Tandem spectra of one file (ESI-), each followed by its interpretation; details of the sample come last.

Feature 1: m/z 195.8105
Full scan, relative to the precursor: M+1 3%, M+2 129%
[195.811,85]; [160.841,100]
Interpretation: Reads as inorganic or metal-containing ion. This scan alone may not settle the call. (p = 0.77). Retention time: 55 s. Energy setting: 30.

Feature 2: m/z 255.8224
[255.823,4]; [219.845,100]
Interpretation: Reads as inorganic or metal-containing ion. This scan alone may not settle the call. (p = 0.78). Retention time: 55 s. Energy setting: 30.

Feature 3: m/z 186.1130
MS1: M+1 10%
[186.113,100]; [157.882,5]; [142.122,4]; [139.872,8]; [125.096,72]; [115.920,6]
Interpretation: [M-H]- of C9H17NO3; best candidate, uncertain: 9-amino-9-oxononanoic acid, NC(=O)CCCCCCCC(=O)O. (p = 0.59). Retention time: 55 s. Energy setting: 30.
Assigned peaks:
- 186.113 precursor
- 142.122 C8H16NO- loss of CO2
- 125.096 C8H13O- loss of CH3NO2
Possible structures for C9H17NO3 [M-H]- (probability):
- 9-amino-9-oxononanoic acid, NC(=O)CCCCCCCC(=O)O 59%
- 3-(2-amino-2-oxoethyl)-5-methylhexanoic acid, CC(C)CC(CC(N)=O)CC(=O)O 4%
- none of these 37%

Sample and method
Sample origin: Arabidopsis thaliana
MS platform: Thermo Q Exactive HF hybrid Orbitrap
Method: HILIC amide, negative mode
Material: plant tissue
Dataset: Arabidopsis Nit1 knockout metabolomics
